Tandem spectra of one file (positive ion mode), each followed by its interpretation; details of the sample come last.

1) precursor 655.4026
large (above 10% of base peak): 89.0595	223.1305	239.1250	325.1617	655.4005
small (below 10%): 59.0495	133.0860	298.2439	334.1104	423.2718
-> Low-mass fragments fit 133.0860 C6H13O3+, 89.0595 C4H9O2+, 59.0495 C3H7O+. Often a marker: 133.0860 (polyethylene glycol unit), 89.0595 (polyethylene glycol unit); isomers are possible. No confident formula. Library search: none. tR 8.9 min.

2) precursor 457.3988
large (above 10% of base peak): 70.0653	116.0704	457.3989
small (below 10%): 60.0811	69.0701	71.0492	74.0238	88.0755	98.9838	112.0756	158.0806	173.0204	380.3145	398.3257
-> Precursor loses C3H9N to 398.3257. Formula candidates: C26H53N2O4+ (score 0.77, explains 93%). The first would be C26H52N2O4 as [M+H]+. Under C26H53N2O4+: assigned ions: 398.3257 C23H44NO4+, 380.3145 C23H42NO3+, 158.0806 C7H12NO3+, 116.0704 C5H10NO2+, 112.0756 C6H10NO+, 88.0755 C4H10NO+, 74.0238 C2H4NO2+, 71.0492 C4H7O+, 70.0653 C4H8N+, 69.0701 C5H9+, 60.0811 C3H10N+. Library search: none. tR 9.3 min.

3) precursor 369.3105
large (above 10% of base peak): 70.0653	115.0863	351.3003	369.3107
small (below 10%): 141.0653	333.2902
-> [M+H-H2O]+ of C21H42N2O4; a weak lead is 3-hydroxyhexadecanoyl ornithine, CCCCCCCCCCCCCC(O)CC(=O)NC(CCCN)C(=O)O or something close to it. Likely class: Carboxylic acids and derivatives. Estimated probability 0.66. tR 9.4 min.
Peak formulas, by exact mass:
  m/z 70.0653 C4H8N+
  m/z 115.0863 C5H11N2O+
  m/z 351.3003 C21H39N2O2+
  m/z 369.3107 C21H41N2O3+ (precursor)
Possible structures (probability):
  3-hydroxyhexadecanoyl ornithine, CCCCCCCCCCCCCC(O)CC(=O)NC(CCCN)C(=O)O as [M+H-H2O]+: 0.06
  3-hydroxy-N-[(3R)-2-oxopiperidin-3-yl]hexadecanamide, CCCCCCCCCCCCCC(O)CC(=O)NC1CCCNC1=O as [M+H]+: 0.05
  something else: 0.89

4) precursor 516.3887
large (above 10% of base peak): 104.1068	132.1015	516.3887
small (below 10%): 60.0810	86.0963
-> [M+H]+ of C28H53NO7; a weak lead is LDGCC 18:1, CCCCCCCCC=CCCCCCCCC(=O)OCC(O)COC(OCC[N+](C)(C)C)C(=O)[O-] or something close to it. Estimated probability 0.63. tR 9.6 min.
Peak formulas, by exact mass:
  m/z 60.0810 C3H10N+
  m/z 86.0963 C5H12N+
  m/z 104.1068 C5H14NO+
  m/z 132.1015 C6H14NO2+
  m/z 516.3887 C28H54NO7+ (precursor)
Possible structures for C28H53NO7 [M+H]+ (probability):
  LDGCC 18:1, CCCCCCCCC=CCCCCCCCC(=O)OCC(O)COC(OCC[N+](C)(C)C)C(=O)[O-]: 0.63
  something else: 0.37

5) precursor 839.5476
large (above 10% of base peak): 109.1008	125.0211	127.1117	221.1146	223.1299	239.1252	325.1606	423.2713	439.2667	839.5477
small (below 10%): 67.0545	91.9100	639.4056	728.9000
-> Best ion formula, uncertain: C44H80NaO13+. Another ion of the same compound would help confirm this. Estimated probability 0.68. tR 10.2 min.
Peak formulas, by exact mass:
  m/z 67.0545 C5H7+
  m/z 109.1008 C8H13+
  m/z 125.0211 C4H6NaO3+
  m/z 127.1117 C8H15O+
  m/z 221.1146 C11H18NaO3+
  m/z 223.1299 C11H20NaO3+
  m/z 239.1252 C11H20NaO4+
  m/z 325.1606 C15H26NaO6+
  m/z 423.2713 C22H40NaO6+
  m/z 439.2667 C22H40NaO7+
  m/z 639.4056 C33H60NaO10+
  m/z 839.5477 C44H80NaO13+ (precursor)

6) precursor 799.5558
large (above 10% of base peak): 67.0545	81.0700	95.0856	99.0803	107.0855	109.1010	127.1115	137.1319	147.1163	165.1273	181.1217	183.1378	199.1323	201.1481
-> Low-mass fragments fit 165.1273 C11H17O+, 147.1163 C11H15+, 137.1319 C10H17+, 127.1115 C8H15O+, 109.1010 C8H13+, 107.0855 C8H11+, 99.0803 C6H11O+, 95.0856 C7H11+, 81.0700 C6H9+, 67.0545 C5H7+. No confident formula. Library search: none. tR 10.2 min.

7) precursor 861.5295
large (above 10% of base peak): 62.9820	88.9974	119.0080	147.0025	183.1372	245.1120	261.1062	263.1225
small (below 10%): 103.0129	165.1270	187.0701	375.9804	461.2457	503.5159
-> Low-mass fragments fit 165.1270 C11H17O+. No confident formula. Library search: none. tR 10.3 min.

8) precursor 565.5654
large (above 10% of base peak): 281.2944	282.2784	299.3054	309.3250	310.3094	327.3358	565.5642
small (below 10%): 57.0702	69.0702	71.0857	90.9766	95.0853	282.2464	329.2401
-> Likely N-[2-(hexadecanoylamino)ethyl]octadecanamide, CCCCCCCCCCCCCCCCCC(=O)NCCNC(=O)CCCCCCCCCCCCCCC or a close isomer (C36H72N2O2, [M+H]+). Likely class: Fatty Acyls. Estimated probability 0.73. tR 10.7 min.
Peak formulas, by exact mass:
  m/z 281.2944 C18H37N2+
  m/z 282.2784 C18H36NO+
  m/z 299.3054 C18H39N2O+
  m/z 309.3250 C20H41N2+
  m/z 310.3094 C20H40NO+
  m/z 327.3358 C20H43N2O+
  m/z 565.5642 C36H73N2O2+ (precursor)
Possible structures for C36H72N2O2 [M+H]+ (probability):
  N-[2-(hexadecanoylamino)ethyl]octadecanamide, CCCCCCCCCCCCCCCCCC(=O)NCCNC(=O)CCCCCCCCCCCCCCC: 0.73
  something else: 0.27

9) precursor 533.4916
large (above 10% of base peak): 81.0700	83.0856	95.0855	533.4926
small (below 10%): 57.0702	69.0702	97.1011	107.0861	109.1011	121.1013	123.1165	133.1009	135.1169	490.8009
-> Best ion formula, uncertain: C35H65O3+. Estimated probability 0.74. tR 10.8 min.
Peak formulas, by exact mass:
  m/z 57.0702 C4H9+
  m/z 69.0702 C5H9+
  m/z 81.0700 C6H9+
  m/z 83.0856 C6H11+
  m/z 95.0855 C7H11+
  m/z 97.1011 C7H13+
  m/z 107.0861 C8H11+
  m/z 109.1011 C8H13+
  m/z 121.1013 C9H13+
  m/z 123.1165 C9H15+
  m/z 133.1009 C10H13+
  m/z 135.1169 C10H15+
  m/z 533.4926 C35H65O3+ (precursor)

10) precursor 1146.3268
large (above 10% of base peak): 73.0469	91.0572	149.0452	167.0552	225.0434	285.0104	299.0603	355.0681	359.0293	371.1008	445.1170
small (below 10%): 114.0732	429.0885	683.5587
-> Reads as siloxane background ion. Estimated probability 0.95. tR 10.9 min.

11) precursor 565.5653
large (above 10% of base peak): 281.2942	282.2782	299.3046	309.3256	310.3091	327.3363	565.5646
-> Likely N-[2-(hexadecanoylamino)ethyl]octadecanamide, CCCCCCCCCCCCCCCCCC(=O)NCCNC(=O)CCCCCCCCCCCCCCC or a close isomer (C36H72N2O2, [M+H]+). Likely class: Fatty Acyls. Estimated probability 0.73. tR 10.9 min.
Peak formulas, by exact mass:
  m/z 281.2942 C18H37N2+
  m/z 282.2782 C18H36NO+
  m/z 299.3046 C18H39N2O+
  m/z 309.3256 C20H41N2+
  m/z 310.3091 C20H40NO+
  m/z 327.3363 C20H43N2O+
  m/z 565.5646 C36H73N2O2+ (precursor)
Possible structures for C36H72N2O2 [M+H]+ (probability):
  N-[2-(hexadecanoylamino)ethyl]octadecanamide, CCCCCCCCCCCCCCCCCC(=O)NCCNC(=O)CCCCCCCCCCCCCCC: 0.73
  something else: 0.27

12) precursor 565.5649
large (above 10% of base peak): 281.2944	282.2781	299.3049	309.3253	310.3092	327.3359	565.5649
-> Likely N-[2-(hexadecanoylamino)ethyl]octadecanamide, CCCCCCCCCCCCCCCCCC(=O)NCCNC(=O)CCCCCCCCCCCCCCC or a close isomer (C36H72N2O2, [M+H]+). Likely class: Fatty Acyls. Estimated probability 0.73. tR 11.0 min.
Peak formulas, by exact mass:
  m/z 281.2944 C18H37N2+
  m/z 282.2781 C18H36NO+
  m/z 299.3049 C18H39N2O+
  m/z 309.3253 C20H41N2+
  m/z 310.3092 C20H40NO+
  m/z 327.3359 C20H43N2O+
  m/z 565.5649 C36H73N2O2+ (precursor)
Possible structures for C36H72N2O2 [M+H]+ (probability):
  N-[2-(hexadecanoylamino)ethyl]octadecanamide, CCCCCCCCCCCCCCCCCC(=O)NCCNC(=O)CCCCCCCCCCCCCCC: 0.73
  something else: 0.27

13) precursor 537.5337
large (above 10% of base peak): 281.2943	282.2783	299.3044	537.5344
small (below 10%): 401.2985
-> Likely N-[2-(hexadecanoylamino)ethyl]hexadecanamide, CCCCCCCCCCCCCCCC(=O)NCCNC(=O)CCCCCCCCCCCCCCC or a close isomer (C34H68N2O2, [M+H]+). Likely class: Fatty Acyls. Estimated probability 0.73. tR 11.0 min.
Peak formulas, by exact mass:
  m/z 281.2943 C18H37N2+
  m/z 282.2783 C18H36NO+
  m/z 299.3044 C18H39N2O+
  m/z 537.5344 C34H69N2O2+ (precursor)
Possible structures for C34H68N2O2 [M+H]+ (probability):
  N-[2-(hexadecanoylamino)ethyl]hexadecanamide, CCCCCCCCCCCCCCCC(=O)NCCNC(=O)CCCCCCCCCCCCCCC: 0.73
  2-hexyl-N-[2-(2-hexyldecanoylamino)ethyl]decanamide, CCCCCCCCC(CCCCCC)C(=O)NCCNC(=O)C(CCCCCC)CCCCCCCC: 0.04
  something else: 0.23

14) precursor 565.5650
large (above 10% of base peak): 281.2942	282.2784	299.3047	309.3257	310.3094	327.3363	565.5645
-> Likely N-[2-(hexadecanoylamino)ethyl]octadecanamide, CCCCCCCCCCCCCCCCCC(=O)NCCNC(=O)CCCCCCCCCCCCCCC or a close isomer (C36H72N2O2, [M+H]+). Likely class: Fatty Acyls. Estimated probability 0.73. tR 11.0 min.
Peak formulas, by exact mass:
  m/z 281.2942 C18H37N2+
  m/z 282.2784 C18H36NO+
  m/z 299.3047 C18H39N2O+
  m/z 309.3257 C20H41N2+
  m/z 310.3094 C20H40NO+
  m/z 327.3363 C20H43N2O+
  m/z 565.5645 C36H73N2O2+ (precursor)
Possible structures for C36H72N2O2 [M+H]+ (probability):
  N-[2-(hexadecanoylamino)ethyl]octadecanamide, CCCCCCCCCCCCCCCCCC(=O)NCCNC(=O)CCCCCCCCCCCCCCC: 0.73
  something else: 0.27

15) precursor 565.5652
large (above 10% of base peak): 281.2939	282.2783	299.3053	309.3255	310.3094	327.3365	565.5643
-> Likely N-[2-(hexadecanoylamino)ethyl]octadecanamide, CCCCCCCCCCCCCCCCCC(=O)NCCNC(=O)CCCCCCCCCCCCCCC or a close isomer (C36H72N2O2, [M+H]+). Likely class: Fatty Acyls. Estimated probability 0.73. tR 11.1 min.
Peak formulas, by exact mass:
  m/z 281.2939 C18H37N2+
  m/z 282.2783 C18H36NO+
  m/z 299.3053 C18H39N2O+
  m/z 309.3255 C20H41N2+
  m/z 310.3094 C20H40NO+
  m/z 327.3365 C20H43N2O+
  m/z 565.5643 C36H73N2O2+ (precursor)
Possible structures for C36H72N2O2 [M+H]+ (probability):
  N-[2-(hexadecanoylamino)ethyl]octadecanamide, CCCCCCCCCCCCCCCCCC(=O)NCCNC(=O)CCCCCCCCCCCCCCC: 0.73
  something else: 0.27

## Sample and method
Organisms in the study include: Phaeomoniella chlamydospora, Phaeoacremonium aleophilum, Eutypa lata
Instrument: Q Exactive
Material: fungal culture extract
Project: Fungal Siderophores
Tags: Wine, Fungus, Siderophore
Repository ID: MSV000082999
